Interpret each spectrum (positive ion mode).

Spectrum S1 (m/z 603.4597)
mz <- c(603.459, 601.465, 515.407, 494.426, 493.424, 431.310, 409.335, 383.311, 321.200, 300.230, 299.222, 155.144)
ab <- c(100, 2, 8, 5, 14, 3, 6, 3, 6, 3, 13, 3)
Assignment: Tentative composition C35H64NaO6+. Elutes at 11.8 min.
Assigned peaks: 603.459: precursor | 493.424: C29H58NaO4+ | 409.335: C25H45O4+ | 155.144: C10H19O+

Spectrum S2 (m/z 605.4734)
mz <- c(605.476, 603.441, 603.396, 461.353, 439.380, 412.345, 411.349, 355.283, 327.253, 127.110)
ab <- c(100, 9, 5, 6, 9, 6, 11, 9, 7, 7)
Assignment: C35H66NaO6+; most likely C35H66O6 as [M+Na]+. No structure assigned. This scan alone may not settle the call. Estimated probability 0.88. Elutes at 12.3 min.
Assigned peaks: 605.476: precursor | 439.380: C27H51O4+ | 411.349: C25H47O4+ | 355.283: C19H40NaO4+

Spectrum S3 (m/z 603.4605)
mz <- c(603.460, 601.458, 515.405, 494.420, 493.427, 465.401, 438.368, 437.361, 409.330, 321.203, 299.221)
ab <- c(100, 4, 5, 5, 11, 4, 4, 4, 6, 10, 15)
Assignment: Tentative composition C35H64NaO6+. Elutes at 11.8 min.
Assigned peaks: 437.361: C25H50NaO4+ | 409.330: C23H46NaO4+ | 299.221: C15H32NaO4+

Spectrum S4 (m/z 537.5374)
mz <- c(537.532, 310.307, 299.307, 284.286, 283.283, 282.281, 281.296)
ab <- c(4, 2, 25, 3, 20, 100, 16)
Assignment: [M+H]+ of C34H68N2O2; a weak lead is N-[2-(hexadecanoylamino)ethyl]hexadecanamide, CCCCCCCCCCCCCCCC(=O)NCCNC(=O)CCCCCCCCCCCCCCC or something close to it. Estimated probability 0.68. Elutes at 11.9 min.
Candidates for C34H68N2O2 [M+H]+, with the chance of each: N-[2-(hexadecanoylamino)ethyl]hexadecanamide, CCCCCCCCCCCCCCCC(=O)NCCNC(=O)CCCCCCCCCCCCCCC, p=68% | not listed, p=32%
Assigned peaks: 537.532: precursor | 299.307: C18H39N2O+ | 282.281: C18H36NO+ | 281.296: C18H37N2+

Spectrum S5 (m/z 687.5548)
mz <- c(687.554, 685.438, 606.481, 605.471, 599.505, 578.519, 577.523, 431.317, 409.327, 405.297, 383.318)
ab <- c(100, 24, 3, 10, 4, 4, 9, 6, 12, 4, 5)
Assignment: Ion formula C41H76NaO6+; adduct and structure open. This scan alone may not settle the call. Elutes at 12.5 min.

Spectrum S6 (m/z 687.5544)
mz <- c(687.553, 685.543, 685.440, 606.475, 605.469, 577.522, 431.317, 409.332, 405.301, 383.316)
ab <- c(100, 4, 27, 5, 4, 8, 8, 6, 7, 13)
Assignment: Ion formula C41H76NaO6+; adduct and structure open. Likely class: Glycerolipids. Estimated probability 1.00. Elutes at 12.4 min.
Assigned peaks: 687.553: precursor | 431.317: C25H44NaO4+

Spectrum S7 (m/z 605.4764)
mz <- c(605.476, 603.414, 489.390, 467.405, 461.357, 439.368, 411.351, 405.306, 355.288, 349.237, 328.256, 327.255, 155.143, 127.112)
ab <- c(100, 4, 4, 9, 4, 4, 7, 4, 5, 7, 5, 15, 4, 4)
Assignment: Ion formula C35H66NaO6+; adduct and structure open. This scan alone may not settle the call. Elutes at 12.3 min.

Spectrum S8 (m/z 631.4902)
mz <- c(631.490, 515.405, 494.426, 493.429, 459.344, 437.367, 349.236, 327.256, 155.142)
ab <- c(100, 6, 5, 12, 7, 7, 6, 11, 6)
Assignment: Tentative composition C37H68NaO6+. This scan alone may not settle the call. Elutes at 12.4 min.

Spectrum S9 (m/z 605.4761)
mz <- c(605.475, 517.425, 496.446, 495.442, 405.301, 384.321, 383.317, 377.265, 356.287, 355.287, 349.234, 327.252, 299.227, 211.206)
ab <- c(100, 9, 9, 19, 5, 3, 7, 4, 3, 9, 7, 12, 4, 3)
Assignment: Tentative composition C35H66NaO6+. Elutes at 12.4 min.
Assigned peaks: 605.475: precursor | 405.301: C23H42NaO4+ | 355.287: C21H39O4+ | 327.252: C17H36NaO4+ | 211.206: C14H27O+

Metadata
Source given for the study: food metagenome
Mass spectrometer: maXis
Preparation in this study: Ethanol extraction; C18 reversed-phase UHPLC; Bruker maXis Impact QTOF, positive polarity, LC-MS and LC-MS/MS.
Sample: material: food; method: C18 RP-UHPLC, maXis Impact, positive mode; setting: New York food; extract: ethanol
Project: UrbanizationGradient Foods
